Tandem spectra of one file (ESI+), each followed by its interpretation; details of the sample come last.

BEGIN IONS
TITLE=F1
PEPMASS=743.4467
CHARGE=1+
98.096 13 C6H12N+
112.112 12 C7H14N+
212.164 60 C12H22NO2+
403.257 9
671.397 10
689.414 17 C41H57N2O7+ loss of 3 H2O
707.424 38 C41H59N2O8+ loss of 2 H2O
725.437 73 C41H61N2O9+ loss of H2O
726.435 18
743.447 100 precursor
END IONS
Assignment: Best ion formula, uncertain: C41H63N2O10+. Eluted at 12.6 min.

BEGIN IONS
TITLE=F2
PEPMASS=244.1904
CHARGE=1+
130.159 6 C8H20N+
142.123 3
170.118 6 C9H16NO2+ loss of C4H10O
198.185 70 C12H24NO+ loss of CH2O2
226.180 100 C13H24NO2+ loss of H2O
END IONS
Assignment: [M+H]+ of C13H25NO3; best candidate, uncertain: 5-(dibutylamino)-5-oxopentanoic acid, CCCCN(CCCC)C(=O)CCCC(=O)O. Class: Fatty Acyls. Eluted at 12.6 min.
Candidates for C13H25NO3 [M+H]+, with the chance of each: 5-(dibutylamino)-5-oxopentanoic acid, CCCCN(CCCC)C(=O)CCCC(=O)O, p=52% | 5-[bis(2-methylpropyl)amino]-5-oxopentanoic acid, CC(C)CN(CC(C)C)C(=O)CCCC(=O)O, p=5% | none of these, p=43%

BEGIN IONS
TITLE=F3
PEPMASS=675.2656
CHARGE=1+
206.044 5 C10H8NO4+
220.060 6 C11H10NO4+
241.098 11 C14H13N2O2+
241.133 15 C15H17N2O+
254.105 5
267.113 20 C16H15N2O2+
285.123 100 C16H17N2O3+
326.089 9
339.097 28 C18H15N2O5+
399.118 15 C20H19N2O7+
END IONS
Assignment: Likely formula C35H38N4O10 ([M+H]+, ion C35H39N4O10+). Class: Tetrapyrroles and derivatives. Eluted at 12.6 min.

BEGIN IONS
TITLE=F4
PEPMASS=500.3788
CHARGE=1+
57.033 6 C3H5O+
59.049 100 C3H7O+
73.065 6 C4H9O+
115.075 5 C6H11O2+
117.054 5 C5H9O3+
117.091 63 C6H13O2+
131.070 12 C6H11O3+
145.085 4 C7H13O3+
175.132 7 C9H19O3+
194.813 2
END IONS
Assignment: [M+NH4]+ of C24H50O9, probably PPG (8), CC(O)COC(C)COC(C)COC(C)COC(C)COC(C)COC(C)COC(C)CO. Class: Organooxygen compounds. Eluted at 12.7 min.
Candidates for C24H50O9 [M+NH4]+, with the chance of each: PPG (8), CC(O)COC(C)COC(C)COC(C)COC(C)COC(C)COC(C)COC(C)CO, p=70% | CC(O)COC(C)COC(C)COC(C)COCC(C)OCC(C)OCC(C)OCC(C)O, p=6% | none of these, p=24%

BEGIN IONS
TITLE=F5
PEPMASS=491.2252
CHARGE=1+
93.070 2
129.052 19 C4H10NaO3+
133.101 2
157.084 2
162.055 2
269.077 5 C14H14NaO4+
375.141 84 C18H24NaO7+
376.145 3
403.172 2
491.224 100 precursor
END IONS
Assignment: Best ion formula, uncertain: C24H36NaO9+. Eluted at 12.8 min.

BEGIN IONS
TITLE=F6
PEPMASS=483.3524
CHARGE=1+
57.033 9 C3H5O+
59.049 100 C3H7O+
117.091 35 C6H13O2+
184.072 11 C9H12O4+•
255.112 9
269.130 16
270.136 10
271.147 11
285.158 8
313.154 10
END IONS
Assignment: [M+H]+ of C24H50O9; best candidate, uncertain: PPG (8), CC(O)COC(C)COC(C)COC(C)COC(C)COC(C)COC(C)COC(C)CO. Class: Organooxygen compounds. Eluted at 12.9 min.
Candidates for C24H50O9 [M+H]+, with the chance of each: PPG (8), CC(O)COC(C)COC(C)COC(C)COC(C)COC(C)COC(C)COC(C)CO, p=57% | CC(O)COC(C)COC(C)COC(C)COCC(C)OCC(C)OCC(C)OCC(C)O, p=4% | none of these, p=39%

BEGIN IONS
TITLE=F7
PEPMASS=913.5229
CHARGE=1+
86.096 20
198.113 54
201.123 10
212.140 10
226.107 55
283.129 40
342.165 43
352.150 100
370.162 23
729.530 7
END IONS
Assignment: By mass alone: 86.096 C5H12N+. Eluted at 13.0 min.

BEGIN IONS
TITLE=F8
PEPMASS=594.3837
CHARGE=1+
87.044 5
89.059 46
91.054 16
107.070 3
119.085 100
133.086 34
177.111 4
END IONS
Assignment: Ranked ion formulas (unconfirmed): C29H56NO11+ (score 0.70, explains 100%). If C29H56NO11+: main product ions: 177.111 C8H17O4+, 133.086 C6H13O3+, 119.085 C9H11+, 91.054 C7H7+, 89.059 C4H9O2+, 87.044 C4H7O2+. Eluted at 13.1 min.

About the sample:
Source given for the study: environmental samples
Mass spectrometer: Q Exactive
Preparation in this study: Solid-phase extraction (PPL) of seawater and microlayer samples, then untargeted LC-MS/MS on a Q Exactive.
Extract: solid-phase extraction (PPL)
Setting: seaspray mesocosm
Material: dissolved organic matter
Study: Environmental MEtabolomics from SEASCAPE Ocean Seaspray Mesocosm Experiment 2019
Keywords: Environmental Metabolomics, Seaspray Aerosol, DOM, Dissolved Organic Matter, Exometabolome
